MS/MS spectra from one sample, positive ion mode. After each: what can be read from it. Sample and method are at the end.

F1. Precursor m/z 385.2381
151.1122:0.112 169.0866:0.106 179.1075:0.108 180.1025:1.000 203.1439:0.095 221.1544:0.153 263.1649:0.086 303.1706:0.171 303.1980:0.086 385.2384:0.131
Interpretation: The ion is C24H33O4+. Much of the strong signal is not assigned to this ion. Retention 18.3 min.

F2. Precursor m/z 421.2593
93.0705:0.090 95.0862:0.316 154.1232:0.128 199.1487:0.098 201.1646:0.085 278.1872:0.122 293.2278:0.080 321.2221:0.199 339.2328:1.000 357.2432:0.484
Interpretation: Likely formula C24H36O6 ([M+H]+, ion C24H37O6+). Retention 18.3 min.
Peaks: m/z 357.2432 C23H33O3+ (loss of CH2O2 + H2O); m/z 339.2328 C23H31O2+ (loss of CH6O4); m/z 321.2221 C23H29O+; m/z 293.2278 C22H29+; m/z 201.1646 C15H21+; m/z 199.1487 C15H19+; m/z 95.0862 C7H11+; m/z 93.0705 C7H9+

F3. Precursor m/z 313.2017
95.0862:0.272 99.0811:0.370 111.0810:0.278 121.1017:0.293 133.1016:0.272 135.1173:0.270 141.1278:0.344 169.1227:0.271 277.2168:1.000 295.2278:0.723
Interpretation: Likely formula C17H28O5 ([M+H]+, ion C17H29O5+). Retention 18.3 min.
Peaks: m/z 169.1227 C10H17O2+; m/z 141.1278 C9H17O+; m/z 135.1173 C10H15+; m/z 133.1016 C10H13+; m/z 121.1017 C9H13+; m/z 111.0810 C7H11O+; m/z 99.0811 C6H11O+; m/z 95.0862 C7H11+

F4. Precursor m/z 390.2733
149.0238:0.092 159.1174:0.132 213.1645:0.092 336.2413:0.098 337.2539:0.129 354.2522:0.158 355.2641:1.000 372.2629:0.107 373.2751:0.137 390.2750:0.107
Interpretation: The ion is C24H37O4+. The selected precursor is its M+1 isotope peak. Retention 18.3 min.

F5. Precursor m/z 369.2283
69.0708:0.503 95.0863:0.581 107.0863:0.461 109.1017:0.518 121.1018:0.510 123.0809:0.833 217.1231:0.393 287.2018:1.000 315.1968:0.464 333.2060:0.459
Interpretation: Ion formula probably C20H33O6+. Retention 18.4 min.
Peaks: m/z 315.1968 C20H27O3+ (loss of 3 H2O); m/z 287.2018 C19H27O2+ (loss of CH6O4); m/z 123.0809 C8H11O+; m/z 121.1018 C9H13+; m/z 109.1017 C8H13+; m/z 107.0863 C8H11+; m/z 95.0863 C7H11+; m/z 69.0708 C5H9+

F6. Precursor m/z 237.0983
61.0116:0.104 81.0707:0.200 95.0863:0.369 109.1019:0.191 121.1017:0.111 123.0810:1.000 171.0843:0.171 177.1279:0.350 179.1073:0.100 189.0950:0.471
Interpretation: Likely formula C10H20O2S2 ([M+H]+, ion C10H21O2S2+). Retention 18.4 min.
Peaks: m/z 189.0950 C9H17O2S+ (loss of CH4S); m/z 171.0843 C9H15OS+ (loss of CH6OS); m/z 123.0810 C8H11O+; m/z 121.1017 C9H13+; m/z 109.1019 C8H13+; m/z 95.0863 C7H11+; m/z 81.0707 C6H9+; m/z 61.0116 C2H5S+
Candidates for C10H20O2S2 [M+H]+, with the chance of each: 11% 6,8-bis(methylsulfanyl)octanoic acid, CSCCC(CCCCC(=O)O)SC; 4% CSC(CCCCCCC(=O)O)SC (in silico); 85% other

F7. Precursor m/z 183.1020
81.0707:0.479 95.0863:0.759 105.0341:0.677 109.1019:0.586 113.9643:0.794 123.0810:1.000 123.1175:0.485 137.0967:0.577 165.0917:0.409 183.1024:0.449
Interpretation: Likely formula C10H14O3 ([M+H]+, ion C10H15O3+). Retention 18.4 min.
Peaks: m/z 183.1024 C10H15O3+ precursor; m/z 165.0917 C10H13O2+ (loss of H2O); m/z 137.0967 C9H13O+ (loss of CH2O2); m/z 123.0810 C8H11O+ (loss of C2H4O2); m/z 109.1019 C8H13+ (loss of C2H2O3); m/z 105.0341 C7H5O+ (loss of C3H10O2); m/z 95.0863 C7H11+ (loss of C3H4O3); m/z 81.0707 C6H9+

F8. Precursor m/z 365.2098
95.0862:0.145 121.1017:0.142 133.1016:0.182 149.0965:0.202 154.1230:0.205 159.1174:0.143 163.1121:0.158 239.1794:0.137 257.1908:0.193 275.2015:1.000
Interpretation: Fragments with one fitting formula: 159.1174 C12H15+, 133.1016 C10H13+, 121.1017 C9H13+, 95.0862 C7H11+. Retention 18.5 min.

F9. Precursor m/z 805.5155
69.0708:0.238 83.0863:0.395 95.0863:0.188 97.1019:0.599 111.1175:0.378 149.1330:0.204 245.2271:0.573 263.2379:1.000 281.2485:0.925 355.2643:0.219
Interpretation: Fragments with one fitting formula: 149.1330 C11H17+, 111.1175 C8H15+, 97.1019 C7H13+, 95.0863 C7H11+, 83.0863 C6H11+, 69.0708 C5H9+. Retention 18.5 min.

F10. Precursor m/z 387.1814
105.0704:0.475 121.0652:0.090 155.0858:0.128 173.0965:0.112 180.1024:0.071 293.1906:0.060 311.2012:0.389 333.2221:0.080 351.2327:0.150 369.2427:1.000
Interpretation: Likely formula C22H26O6 ([M+H]+, ion C22H27O6+). Retention 18.5 min.

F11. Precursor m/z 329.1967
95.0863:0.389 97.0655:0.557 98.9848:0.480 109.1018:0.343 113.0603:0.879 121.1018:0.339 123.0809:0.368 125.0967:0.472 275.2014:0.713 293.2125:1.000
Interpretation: Ion formula probably C17H29O6+. This spectrum alone may not be enough to confirm it. Retention 18.5 min.
Peaks: m/z 125.0967 C8H13O+; m/z 123.0809 C8H11O+; m/z 121.1018 C9H13+; m/z 113.0603 C6H9O2+; m/z 109.1018 C8H13+; m/z 97.0655 C6H9O+; m/z 95.0863 C7H11+

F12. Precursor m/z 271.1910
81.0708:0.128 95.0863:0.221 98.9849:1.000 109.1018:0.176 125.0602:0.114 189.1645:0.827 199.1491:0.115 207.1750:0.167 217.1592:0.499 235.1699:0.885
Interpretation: The ion is C15H27O4+. Retention 18.5 min.
Peaks: m/z 235.1699 C15H23O2+ (loss of 2 H2O); m/z 217.1592 C15H21O+ (loss of 3 H2O); m/z 207.1750 C14H23O+ (loss of CH2O2 + H2O); m/z 199.1491 C15H19+ (loss of H8O4); m/z 189.1645 C14H21+ (loss of CH6O4); m/z 125.0602 C7H9O2+; m/z 109.1018 C8H13+; m/z 95.0863 C7H11+; m/z 81.0708 C6H9+

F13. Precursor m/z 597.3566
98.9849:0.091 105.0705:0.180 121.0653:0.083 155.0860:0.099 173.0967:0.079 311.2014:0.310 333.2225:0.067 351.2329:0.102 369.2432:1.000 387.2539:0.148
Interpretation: Fragments with one fitting formula: 155.0860 C12H11+, 121.0653 C8H9O+, 105.0705 C8H9+. Tentative formulas, best first: C37H50NaO5+ 0.08. Retention 18.5 min.

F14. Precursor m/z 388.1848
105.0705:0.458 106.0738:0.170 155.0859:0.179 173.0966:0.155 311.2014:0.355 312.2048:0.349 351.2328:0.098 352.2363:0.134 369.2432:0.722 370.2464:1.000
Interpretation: Ion formula probably C22H27O6+. The selected precursor is its M+1 isotope peak. Retention 18.5 min.

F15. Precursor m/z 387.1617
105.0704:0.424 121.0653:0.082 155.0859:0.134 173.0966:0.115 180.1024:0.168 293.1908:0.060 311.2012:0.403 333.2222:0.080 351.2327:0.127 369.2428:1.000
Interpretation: Fragments with one fitting formula: 155.0859 C12H11+, 121.0653 C8H9O+, 105.0704 C8H9+. Retention 18.6 min.

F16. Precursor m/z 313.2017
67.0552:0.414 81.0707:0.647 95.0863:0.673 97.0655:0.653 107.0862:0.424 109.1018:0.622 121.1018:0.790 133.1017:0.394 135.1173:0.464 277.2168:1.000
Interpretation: The ion is C17H29O5+. Another ion of the same compound would help confirm this. Retention 18.8 min.
Peaks: m/z 135.1173 C10H15+; m/z 133.1017 C10H13+; m/z 121.1018 C9H13+; m/z 109.1018 C8H13+; m/z 107.0862 C8H11+; m/z 97.0655 C6H9O+; m/z 95.0863 C7H11+; m/z 81.0707 C6H9+; m/z 67.0552 C5H7+

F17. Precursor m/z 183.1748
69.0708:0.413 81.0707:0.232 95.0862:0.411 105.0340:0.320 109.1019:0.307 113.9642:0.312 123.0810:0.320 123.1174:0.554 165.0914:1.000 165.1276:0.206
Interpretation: Likely formula C12H22O ([M+H]+, ion C12H23O+). Retention 18.8 min.

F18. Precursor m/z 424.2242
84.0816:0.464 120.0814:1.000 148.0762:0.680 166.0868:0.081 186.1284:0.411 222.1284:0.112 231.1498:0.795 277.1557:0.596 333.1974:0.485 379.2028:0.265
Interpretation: Likely formula C24H29N3O4 ([M+H]+, ion C24H30N3O4+). Class: Carboxylic acids and derivatives. Retention 18.8 min.
Peaks: m/z 379.2028 C23H27N2O3+ (loss of CH3NO); m/z 333.1974 C22H25N2O+ (loss of C2H5NO3); m/z 277.1557 C15H21N2O3+; m/z 231.1498 C14H19N2O+; m/z 222.1284 C16H16N+; m/z 186.1284 C13H16N+; m/z 166.0868 C9H12NO2+; m/z 148.0762 C9H10NO+; m/z 120.0814 C8H10N+; m/z 84.0816 C5H10N+

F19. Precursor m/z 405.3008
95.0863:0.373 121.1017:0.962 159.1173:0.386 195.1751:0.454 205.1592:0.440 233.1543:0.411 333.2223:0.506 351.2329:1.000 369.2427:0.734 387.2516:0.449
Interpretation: Ion formula probably C25H41O4+. Retention 18.8 min.
Peaks: m/z 233.1543 C15H21O2+; m/z 205.1592 C14H21O+; m/z 195.1751 C13H23O+; m/z 159.1173 C12H15+; m/z 121.1017 C9H13+; m/z 95.0863 C7H11+

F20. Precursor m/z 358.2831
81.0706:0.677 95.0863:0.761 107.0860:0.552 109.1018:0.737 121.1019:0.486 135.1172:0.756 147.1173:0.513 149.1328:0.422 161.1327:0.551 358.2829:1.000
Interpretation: Fragments with one fitting formula: 161.1327 C12H17+, 149.1328 C11H17+, 147.1173 C11H15+, 135.1172 C10H15+, 121.1019 C9H13+, 109.1018 C8H13+, 107.0860 C8H11+, 95.0863 C7H11+, 81.0706 C6H9+. Retention 18.8 min.

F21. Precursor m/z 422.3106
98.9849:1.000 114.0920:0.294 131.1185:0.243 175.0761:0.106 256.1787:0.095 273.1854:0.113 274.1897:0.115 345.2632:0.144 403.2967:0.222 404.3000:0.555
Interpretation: Fragments with one fitting formula: 131.1185 C6H15N2O+, 114.0920 C6H12NO+. Retention 18.8 min.

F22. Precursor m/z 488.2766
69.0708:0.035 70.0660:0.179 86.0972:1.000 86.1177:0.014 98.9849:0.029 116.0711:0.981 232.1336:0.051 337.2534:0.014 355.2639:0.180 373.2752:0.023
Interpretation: Likely formula C26H37N3O6 ([M+H]+, ion C26H38N3O6+). Class: Carboxylic acids and derivatives. Retention 18.8 min.
Peaks: m/z 232.1336 C14H18NO2+; m/z 116.0711 C5H10NO2+; m/z 86.0972 C5H12N+; m/z 70.0660 C4H8N+
Candidates for C26H37N3O6 [M+H]+, with the chance of each: 9% CCC(C)C(NC(=O)C(=O)Cc1ccccc1)C(=O)NC(C(=O)N1CCCC1C(=O)O)C(C)CC (in silico); 3% CCC(C)C(NC(=O)C(CC(C)C)NC(=O)C(=O)Cc1ccccc1)C(=O)N1CCCC1C(=O)O (in silico); 88% other

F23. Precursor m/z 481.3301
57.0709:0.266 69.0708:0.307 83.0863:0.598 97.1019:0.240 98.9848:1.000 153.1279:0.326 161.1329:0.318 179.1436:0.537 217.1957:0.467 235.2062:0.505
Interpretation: Fragments with one fitting formula: 161.1329 C12H17+, 97.1019 C7H13+, 83.0863 C6H11+, 69.0708 C5H9+. Tentative formulas, best first: C24H50O7P+ 0.29. Retention 18.9 min.

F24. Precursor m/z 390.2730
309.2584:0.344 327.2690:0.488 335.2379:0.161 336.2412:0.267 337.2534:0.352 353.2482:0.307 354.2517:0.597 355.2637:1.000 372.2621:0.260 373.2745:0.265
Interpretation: Not annotated. Retention 18.9 min.

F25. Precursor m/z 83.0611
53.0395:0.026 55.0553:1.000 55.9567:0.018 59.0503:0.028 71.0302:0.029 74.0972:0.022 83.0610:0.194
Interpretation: Likely formula C4H6N2 ([M+H]+, ion C4H7N2+). Retention 18.9 min.

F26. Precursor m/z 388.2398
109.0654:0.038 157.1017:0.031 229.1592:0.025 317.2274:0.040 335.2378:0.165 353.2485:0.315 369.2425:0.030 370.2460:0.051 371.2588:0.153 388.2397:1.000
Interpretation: Fragments with one fitting formula: 157.1017 C12H13+, 109.0654 C7H9O+. Retention 18.9 min.

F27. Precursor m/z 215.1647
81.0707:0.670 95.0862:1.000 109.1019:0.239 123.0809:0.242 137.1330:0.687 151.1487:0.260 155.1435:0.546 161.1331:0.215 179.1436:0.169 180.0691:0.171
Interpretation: Likely formula C12H22O3 ([M+H]+, ion C12H23O3+). Retention 18.9 min.
Peaks: m/z 179.1436 C12H19O+ (loss of 2 H2O); m/z 161.1331 C12H17+ (loss of 3 H2O); m/z 155.1435 C10H19O+ (loss of C2H4O2); m/z 151.1487 C11H19+ (loss of CH2O2 + H2O); m/z 137.1330 C10H17+ (loss of C2H6O3); m/z 109.1019 C8H13+; m/z 95.0862 C7H11+; m/z 81.0707 C6H9+

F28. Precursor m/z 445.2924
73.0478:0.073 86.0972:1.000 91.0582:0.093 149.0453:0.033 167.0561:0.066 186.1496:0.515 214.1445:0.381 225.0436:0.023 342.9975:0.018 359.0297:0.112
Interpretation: Tentatively Subenniatin A, CC(C)C(O)C(=O)N(C)C(C(=O)OC(C(=O)N(C)C(C(=O)O)C(C)C)C(C)C)C(C)C (C22H40N2O7, [M+H]+). Retention 18.9 min.
Peaks: m/z 214.1445 C11H20NO3+; m/z 186.1496 C10H20NO2+; m/z 167.0561 C5H11O6+; m/z 86.0972 C5H12N+
Candidates for C22H40N2O7 [M+H]+, with the chance of each: 58% Subenniatin A, CC(C)C(O)C(=O)N(C)C(C(=O)OC(C(=O)N(C)C(C(=O)O)C(C)C)C(C)C)C(C)C; 42% other

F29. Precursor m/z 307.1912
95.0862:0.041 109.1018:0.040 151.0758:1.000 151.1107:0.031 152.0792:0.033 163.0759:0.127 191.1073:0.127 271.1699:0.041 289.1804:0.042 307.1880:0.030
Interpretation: [M+H]+ of C18H26O4; a weak lead is 5'-Carboxy-gamma-chromanol, Cc1c(O)cc2c(c1C)OC(C)(CCCC(C)C(=O)O)CC2 or something close to it. Retention 18.9 min.
Peaks: m/z 289.1804 C18H25O3+ (loss of H2O); m/z 271.1699 C18H23O2+ (loss of 2 H2O); m/z 191.1073 C12H15O2+; m/z 163.0759 C10H11O2+; m/z 151.0758 C9H11O2+; m/z 109.1018 C8H13+; m/z 95.0862 C7H11+
Candidates for C18H26O4 [M+H]+, with the chance of each: 40% 5'-Carboxy-gamma-chromanol, Cc1c(O)cc2c(c1C)OC(C)(CCCC(C)C(=O)O)CC2; 60% other

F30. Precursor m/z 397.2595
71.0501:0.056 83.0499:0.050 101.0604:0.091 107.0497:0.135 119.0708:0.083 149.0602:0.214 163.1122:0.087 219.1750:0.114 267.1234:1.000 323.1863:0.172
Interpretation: [M+H]+ of C22H36O6, probably CC(C)(C)c1cc(CCC(=O)OCC(CO)(CO)CO)cc(C(C)(C)C)c1O. Retention 19.0 min.
Peaks: m/z 323.1863 C18H27O5+ (loss of C4H10O); m/z 267.1234 C14H19O5+; m/z 219.1750 C15H23O+ (*Cc1cc(C(C)(C)C)c(O)c(C(C)(C)C)c1); m/z 163.1122 C11H15O+; m/z 149.0602 C9H9O2+; m/z 119.0708 C5H11O3+ (*CC(CO)(CO)CO); m/z 107.0497 C7H7O+ hydroxybenzyl; m/z 101.0604 C5H9O2+; m/z 83.0499 C5H7O+; m/z 71.0501 C4H7O+
Candidates for C22H36O6 [M+H]+, with the chance of each: 71% CC(C)(C)c1cc(CCC(=O)OCC(CO)(CO)CO)cc(C(C)(C)C)c1O; 3% CC(C)(C)c1cc(CCC(=O)C(O)C(CO)(CO)CO)cc(C(C)(C)C)c1O; 26% other

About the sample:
Organism: Mus musculus
MS platform: Q-Exactive
Preparation in this study: Fecal samples; nanoLC (EASY nLC-1000) with C18 pre-column and 15 cm self-packed column, 0.1% formic acid/80% acetonitrile gradient; Q-Exactive, data-dependent Top 10, HCD NCE 30.
Study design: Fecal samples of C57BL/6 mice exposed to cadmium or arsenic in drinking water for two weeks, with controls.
Medium: drinking water
Method: nanoLC Q-Exactive positive DDA
Strain: C57BL/6
Material: feces
Time: 2 weeks exposure
Title: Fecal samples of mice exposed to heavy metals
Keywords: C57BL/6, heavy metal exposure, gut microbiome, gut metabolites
